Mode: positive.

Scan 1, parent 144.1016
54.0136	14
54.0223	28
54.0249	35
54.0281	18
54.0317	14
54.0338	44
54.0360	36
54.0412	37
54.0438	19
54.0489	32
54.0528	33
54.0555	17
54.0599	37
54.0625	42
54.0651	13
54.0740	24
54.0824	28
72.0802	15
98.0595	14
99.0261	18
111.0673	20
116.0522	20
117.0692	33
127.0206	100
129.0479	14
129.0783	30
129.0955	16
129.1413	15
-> Neutral losses: C2H6O to 98.0595. Fragments: 98.0595 C5H8NO+, 72.0802 C4H10N+, 54.0338 C3H4N+. Best ion formula, uncertain: C7H14NO2+. Some main peaks are unassigned, so the spectrum may be mixed. Retention 4.2 min.

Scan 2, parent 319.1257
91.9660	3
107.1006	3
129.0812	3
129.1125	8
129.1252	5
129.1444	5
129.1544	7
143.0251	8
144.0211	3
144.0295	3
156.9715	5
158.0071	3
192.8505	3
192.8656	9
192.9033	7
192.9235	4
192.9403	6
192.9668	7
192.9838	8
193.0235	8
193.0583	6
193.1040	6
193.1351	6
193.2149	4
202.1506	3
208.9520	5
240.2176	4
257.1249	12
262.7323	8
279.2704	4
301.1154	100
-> Neutral losses: H2O to 301.1154. Best ion formula, uncertain: C14H20N2NaO5+. Another ion of the same compound would help confirm this. Retention 5.2 min.

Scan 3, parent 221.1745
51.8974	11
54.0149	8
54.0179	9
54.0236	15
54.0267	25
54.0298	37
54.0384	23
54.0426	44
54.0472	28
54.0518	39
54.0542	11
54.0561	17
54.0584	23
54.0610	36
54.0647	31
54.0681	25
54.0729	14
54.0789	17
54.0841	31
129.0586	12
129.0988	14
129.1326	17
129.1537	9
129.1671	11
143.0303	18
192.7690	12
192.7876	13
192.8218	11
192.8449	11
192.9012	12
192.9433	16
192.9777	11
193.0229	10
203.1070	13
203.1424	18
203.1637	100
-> Neutral losses: H2O to 203.1637. Best ion formula, uncertain: C11H25O4+. Some main peaks are unassigned, so the spectrum may be mixed. Retention 5.7 min.

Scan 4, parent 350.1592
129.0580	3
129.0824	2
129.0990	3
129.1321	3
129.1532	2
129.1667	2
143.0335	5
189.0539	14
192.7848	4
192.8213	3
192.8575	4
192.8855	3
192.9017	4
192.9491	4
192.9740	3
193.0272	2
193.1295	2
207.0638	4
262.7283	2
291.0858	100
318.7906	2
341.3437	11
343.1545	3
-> Neutral losses: C3H9N to 291.0858. Assigned ions: 291.0858 C15H15O6+, 189.0539 C11H9O3+. Best ion formula, uncertain: C18H24NO6+. Retention 6.4 min.

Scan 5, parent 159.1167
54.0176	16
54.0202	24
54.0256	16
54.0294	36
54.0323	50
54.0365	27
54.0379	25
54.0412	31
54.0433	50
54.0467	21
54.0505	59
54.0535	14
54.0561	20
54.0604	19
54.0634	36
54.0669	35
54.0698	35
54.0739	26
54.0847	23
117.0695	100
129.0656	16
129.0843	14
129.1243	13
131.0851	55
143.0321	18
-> Neutral losses: C2H4 to 131.0851, C3H6 to 117.0695. Fragments: 131.0851 C10H11+, 117.0695 C9H9+. Best ion formula, uncertain: C12H15+. Some main peaks are unassigned, so the spectrum may be mixed. Retention 7.8 min.

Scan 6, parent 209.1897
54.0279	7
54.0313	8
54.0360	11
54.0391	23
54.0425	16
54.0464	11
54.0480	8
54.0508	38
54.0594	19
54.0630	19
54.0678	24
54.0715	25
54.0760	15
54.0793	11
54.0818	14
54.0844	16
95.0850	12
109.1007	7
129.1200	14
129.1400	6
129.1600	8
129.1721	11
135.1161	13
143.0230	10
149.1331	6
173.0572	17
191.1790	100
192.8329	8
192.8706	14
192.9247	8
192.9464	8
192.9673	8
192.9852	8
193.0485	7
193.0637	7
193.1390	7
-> Neutral losses: H2O to 191.1790. Fragment formulas: 191.1790 C14H23+, 135.1161 C10H15+, 109.1007 C8H13+, 95.0850 C7H11+. Ion C14H25O+, likely [M+H]+ of C14H24O; structure open. Some main peaks are unassigned, so the spectrum may be mixed. Retention 9.2 min.

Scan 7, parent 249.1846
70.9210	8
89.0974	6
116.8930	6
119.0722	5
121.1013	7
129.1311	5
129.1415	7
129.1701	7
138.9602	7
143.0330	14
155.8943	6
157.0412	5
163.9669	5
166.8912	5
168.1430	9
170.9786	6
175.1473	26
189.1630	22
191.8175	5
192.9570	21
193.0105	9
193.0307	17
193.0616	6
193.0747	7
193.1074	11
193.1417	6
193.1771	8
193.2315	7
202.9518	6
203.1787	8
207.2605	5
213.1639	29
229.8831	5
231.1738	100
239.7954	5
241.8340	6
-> Neutral losses: H2O to 231.1738, 2 H2O to 213.1639, C2H4O2 to 189.1630. Fragment formulas: 231.1738 C16H23O+, 213.1639 C16H21+. Ion C16H25O2+, likely [M+H]+ of C16H24O2; structure open. Retention 9.3 min.

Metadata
Source: Homo sapiens
Acquired on: LTQ Orbitrap
Time: 48 h
Treatment: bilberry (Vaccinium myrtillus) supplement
Method: positive ionization, DDA, LTQ Orbitrap
Material: urine
Data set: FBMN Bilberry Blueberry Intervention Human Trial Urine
